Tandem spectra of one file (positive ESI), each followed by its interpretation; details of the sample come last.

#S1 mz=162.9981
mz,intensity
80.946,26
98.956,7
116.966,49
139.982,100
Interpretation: Likely inorganic or metal-containing ion. tR 118 s.

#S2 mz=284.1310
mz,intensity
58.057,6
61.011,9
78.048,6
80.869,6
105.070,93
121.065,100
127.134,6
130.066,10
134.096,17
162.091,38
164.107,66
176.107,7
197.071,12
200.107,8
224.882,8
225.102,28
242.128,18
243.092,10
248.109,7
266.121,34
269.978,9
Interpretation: C14H22NO3S+; most likely C14H21NO3S as [M+H]+. No structure assigned. This scan alone may not settle the call. tR 118 s.
Peak formulas, by exact mass: 266.121 C14H20NO2S+ (loss of H2O); 200.107 C13H14NO+ (loss of CH8O2S); 176.107 C11H14NO+; 164.107 C10H14NO+; 162.091 C10H12NO+; 134.096 C9H12N+; 130.066 C9H8N+; 121.065 C8H9O+; 105.070 C8H9+; 61.011 C2H5S+
Structure candidates for C14H21NO3S [M+H]+, most likely first: CSCC(O)C(O)C(C=O)NCCc1ccccc1 (in silico): 0.10; none of these: 0.90

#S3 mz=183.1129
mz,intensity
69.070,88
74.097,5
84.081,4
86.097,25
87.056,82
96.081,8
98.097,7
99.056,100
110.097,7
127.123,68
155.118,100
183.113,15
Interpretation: Tentative composition C9H15N2O2+. tR 119 s.
Peak formulas, by exact mass: 183.113 C9H15N2O2+ precursor; 155.118 C8H15N2O+ (loss of CO); 127.123 C7H15N2+ (loss of C2O2); 110.097 C7H12N+ (loss of C2H3NO2); 99.056 C4H7N2O+ (loss of C5H8O); 98.097 C6H12N+ (loss of C3H3NO2); 96.081 C6H10N+ (loss of C3H5NO2); 87.056 C3H7N2O+ (loss of C6H8O); 86.097 C5H12N+ (loss of C4H3NO2); 84.081 C5H10N+ (loss of C4H5NO2); 74.097 C4H12N+; 69.070 C5H9+
Structure candidates for C9H14N2O2 [M+H]+, most likely first: Cyclo-(dehydroAla-Ile), C=C1NC(=O)C(C(C)CC)NC1=O: 0.08; Cyclo(dehydroala-Leu), C=C1NC(=O)C(CC(C)C)NC1=O: 0.05; none of these: 0.87

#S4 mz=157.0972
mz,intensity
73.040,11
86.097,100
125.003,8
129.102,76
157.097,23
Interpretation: C7H13N2O2+; most likely C7H12N2O2 as [M+H]+. No structure assigned. tR 120 s.
Peak formulas, by exact mass: 157.097 C7H13N2O2+ precursor; 129.102 C6H13N2O+ (loss of CO); 86.097 C5H12N+ (loss of C2HNO2); 73.040 C2H5N2O+ (loss of C5H8O)
Structure candidates, most likely first: 5-isobutylhydantoin, CC(C)CC1NC(=O)NC1=O as [M+H]+: 0.14; 5-butan-2-ylimidazolidine-2,4-dione, CCC(C)C1NC(=O)NC1=O as [M+H]+: 0.05; CC(C)CC(NC(N)=O)C(=O)O as [M+H-H2O]+: 0.04; none of these: 0.77

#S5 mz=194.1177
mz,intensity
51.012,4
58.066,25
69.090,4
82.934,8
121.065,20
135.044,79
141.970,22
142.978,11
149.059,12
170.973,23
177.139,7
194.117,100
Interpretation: Composition C11H16NO2+; not identified further. This scan alone may not settle the call. tR 120 s.
Peak formulas, by exact mass: 194.117 C11H16NO2+ precursor; 149.059 C9H9O2+ (loss of C2H7N); 135.044 C8H7O2+ (loss of C3H9N); 121.065 C8H9O+ (loss of C3H7NO); 58.066 C3H8N+

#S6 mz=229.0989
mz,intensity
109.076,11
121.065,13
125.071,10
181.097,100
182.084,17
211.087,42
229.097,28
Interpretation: C13H13N2O2+; most likely C13H12N2O2 as [M+H]+. No structure assigned. tR 122 s.

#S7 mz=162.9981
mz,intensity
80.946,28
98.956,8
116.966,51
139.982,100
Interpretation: Likely inorganic or metal-containing ion. tR 123 s.

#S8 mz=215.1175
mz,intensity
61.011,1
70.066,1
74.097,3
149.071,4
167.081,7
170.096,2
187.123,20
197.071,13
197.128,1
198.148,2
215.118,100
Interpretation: C13H15N2O+; most likely C13H14N2O as [M+H]+. No structure assigned. This scan alone may not settle the call. tR 124 s.
Peak formulas, by exact mass: 215.118 C13H15N2O+ precursor; 187.123 C12H15N2+ (loss of CO); 170.096 C12H12N+ (loss of CH3NO); 149.071 C8H9N2O+ (loss of C5H6); 70.066 C4H8N+

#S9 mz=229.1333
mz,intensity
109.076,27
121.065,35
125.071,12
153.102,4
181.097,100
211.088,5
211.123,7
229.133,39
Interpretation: Tentative composition C14H17N2O+. tR 124 s.

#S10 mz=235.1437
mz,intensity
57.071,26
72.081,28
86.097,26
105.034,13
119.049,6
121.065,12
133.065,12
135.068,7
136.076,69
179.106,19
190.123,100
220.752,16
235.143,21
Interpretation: Composition C13H19N2O2+; not identified further. This scan alone may not settle the call. tR 125 s.
Peak formulas, by exact mass: 235.143 C13H19N2O2+ precursor; 190.123 C12H16NO+ (loss of CH3NO); 179.106 C11H15O2+ (loss of C2H4N2); 136.076 C8H10NO+ (loss of C5H9NO); 133.065 C9H9O+; 121.065 C8H9O+; 119.049 C8H7O+; 105.034 C7H5O+; 86.097 C5H12N+; 72.081 C4H10N+; 57.071 C4H9+

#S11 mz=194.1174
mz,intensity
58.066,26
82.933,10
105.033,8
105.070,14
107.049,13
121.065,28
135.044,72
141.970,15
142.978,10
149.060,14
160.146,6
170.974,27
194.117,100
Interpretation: C11H16NO2+; most likely C11H15NO2 as [M+H]+. No structure assigned. tR 126 s.
Peak formulas, by exact mass: 194.117 C11H16NO2+ precursor; 149.060 C9H9O2+ (loss of C2H7N); 135.044 C8H7O2+ (loss of C3H9N); 121.065 C8H9O+ (loss of C3H7NO); 107.049 C7H7O+ (loss of C4H9NO); 105.070 C8H9+ (loss of C3H7NO2); 105.033 C7H5O+ (loss of C4H11NO); 58.066 C3H8N+

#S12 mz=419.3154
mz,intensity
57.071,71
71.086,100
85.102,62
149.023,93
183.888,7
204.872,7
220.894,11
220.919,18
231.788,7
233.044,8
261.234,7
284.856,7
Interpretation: C26H43O4+; most likely C26H42O4 as [M+H]+. No structure assigned. Class: Benzene and substituted derivatives. tR 128 s.
Peak formulas, by exact mass: 149.023 C8H5O3+; 85.102 C6H13+; 71.086 C5H11+; 57.071 C4H9+
Structure candidates for C26H42O4 [M+H]+, most likely first: Diisononyl phthalate, CC(C)CCCCCCOC(=O)c1ccccc1C(=O)OCCCCCCC(C)C: 0.30; Bis(3,5,5-trimethylhexyl) phthalate, CC(CCOC(=O)c1ccccc1C(=O)OCCC(C)CC(C)(C)C)CC(C)(C)C: 0.05; bis(2,4-dimethylheptyl) benzene-1,2-dicarboxylate, CCCC(C)CC(C)COC(=O)c1ccccc1C(=O)OCC(C)CC(C)CCC: 0.03; none of these: 0.62

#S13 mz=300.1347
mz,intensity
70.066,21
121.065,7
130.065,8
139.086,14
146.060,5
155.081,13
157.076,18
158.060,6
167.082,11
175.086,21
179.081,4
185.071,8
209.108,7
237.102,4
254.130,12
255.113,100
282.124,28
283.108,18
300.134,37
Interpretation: [M+H]+ of C16H17N3O3; a weak lead is O=C1C2CC3(O)c4ccccc4NC3N2C(=O)C2CCCN12 or something close to it. tR 132 s.
Peak formulas, by exact mass: 300.134 C16H18N3O3+ precursor; 283.108 C16H15N2O3+ (loss of NH3); 282.124 C16H16N3O2+ (loss of H2O); 255.113 C15H15N2O2+ (loss of CH3NO); 254.130 C15H16N3O+ (loss of CH2O2); 237.102 C15H13N2O+ (loss of CH5NO2); 209.108 C14H13N2+ (loss of C2H5NO3); 185.071 C11H9N2O+; 179.081 C9H11N2O2+; 175.086 C10H11N2O+; 167.082 C8H11N2O2+; 158.060 C10H8NO+; 157.076 C10H9N2+; 155.081 C7H11N2O2+; 146.060 C9H8NO+; 139.086 C7H11N2O+; 130.065 C9H8N+; 121.065 C8H9O+; 70.066 C4H8N+
Structure candidates for C16H17N3O3 [M+H]+, most likely first: O=C1C2CC3(O)c4ccccc4NC3N2C(=O)C2CCCN12: 0.51; O=C1C(CC23OC2Nc2ccccc23)N=C(O)C2CCCN12 (in silico): 0.04; none of these: 0.45

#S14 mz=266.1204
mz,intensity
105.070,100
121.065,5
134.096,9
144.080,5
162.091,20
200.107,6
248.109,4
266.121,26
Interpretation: Tentative composition C14H20NO2S+. tR 133 s.
Peak formulas, by exact mass: 266.121 C14H20NO2S+ precursor; 200.107 C13H14NO+ (loss of CH6OS); 162.091 C10H12NO+; 134.096 C9H12N+; 121.065 C8H9O+; 105.070 C8H9+

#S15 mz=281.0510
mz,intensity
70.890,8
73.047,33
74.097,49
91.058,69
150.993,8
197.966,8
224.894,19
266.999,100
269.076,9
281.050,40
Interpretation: Likely siloxane background ion. tR 134 s.

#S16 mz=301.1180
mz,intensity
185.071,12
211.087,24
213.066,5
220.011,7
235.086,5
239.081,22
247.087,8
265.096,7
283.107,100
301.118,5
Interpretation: Tentatively 3,4,5-trihydroxy-1-(9H-pyrido[3,4-b]indol-1-yl)pentan-1-one, O=C(CC(O)C(O)CO)c1nccc2c1[nH]c1ccccc12 (C16H16N2O4, [M+H]+). Class: Harmala alkaloids. tR 137 s.
Peak formulas, by exact mass: 301.118 C16H17N2O4+ precursor; 283.107 C16H15N2O3+ (loss of H2O); 247.087 C16H11N2O+ (loss of 3 H2O); 239.081 C14H11N2O2+ (loss of C2H6O2); 235.086 C15H11N2O+ (loss of CH6O3); 213.066 C12H9N2O2+ (loss of C4H8O2); 211.087 C13H11N2O+ (loss of C3H6O3); 185.071 C11H9N2O+
Structure candidates for C16H16N2O4 [M+H]+, most likely first: 3,4,5-trihydroxy-1-(9H-pyrido[3,4-b]indol-1-yl)pentan-1-one, O=C(CC(O)C(O)CO)c1nccc2c1[nH]c1ccccc12: 0.64; 3,4,5-trihydroxy-2-(9H-pyrido[3,4-b]indol-1-yl)pentanal, O=CC(c1nccc2c1[nH]c1ccccc12)C(O)C(O)CO: 0.03; none of these: 0.33

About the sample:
Species: Escherichia coli
MS platform: Q Exactive HF
Preparation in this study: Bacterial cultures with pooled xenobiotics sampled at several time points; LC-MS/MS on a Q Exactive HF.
Time: time point 9
Method: Q Exactive HF
Study: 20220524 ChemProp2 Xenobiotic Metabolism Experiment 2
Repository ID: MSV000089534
